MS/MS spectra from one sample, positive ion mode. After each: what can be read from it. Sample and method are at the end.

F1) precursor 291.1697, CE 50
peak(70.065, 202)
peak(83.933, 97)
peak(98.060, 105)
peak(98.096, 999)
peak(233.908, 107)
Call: Tentatively ethyl piperidinoacetylaminobenzoate, CCOC(=O)c1ccc(NC(=O)CN2CCCCC2)cc1 or a related isomer (C16H22N2O3, [M+H]+). Likely class: Benzene and substituted derivatives. It comes off at 1089 s.
Candidates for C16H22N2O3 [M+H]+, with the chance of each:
ethyl piperidinoacetylaminobenzoate, CCOC(=O)c1ccc(NC(=O)CN2CCCCC2)cc1, p=41%
CN1CCCCC1C(=O)NC(Cc1ccccc1)C(=O)O, p=5%
something else, p=54%

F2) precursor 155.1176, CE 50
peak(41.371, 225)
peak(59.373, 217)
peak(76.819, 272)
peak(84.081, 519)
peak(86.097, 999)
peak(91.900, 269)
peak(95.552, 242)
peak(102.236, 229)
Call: Likely formula C8H14N2O ([M+H]+, ion C8H15N2O+). It comes off at 1089 s.

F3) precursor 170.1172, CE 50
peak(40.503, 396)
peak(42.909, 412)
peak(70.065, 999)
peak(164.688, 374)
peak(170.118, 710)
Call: Ion formula C9H16NO2+; adduct and structure open. It comes off at 1089 s.

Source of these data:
Source: Escherichia coli
Acquired on: Thermo Orbitrap Exploris 240
Sample metadata: material: culture supernatant; time: 0 h; dose: 4x MIC; strain: clinical isolate
Title: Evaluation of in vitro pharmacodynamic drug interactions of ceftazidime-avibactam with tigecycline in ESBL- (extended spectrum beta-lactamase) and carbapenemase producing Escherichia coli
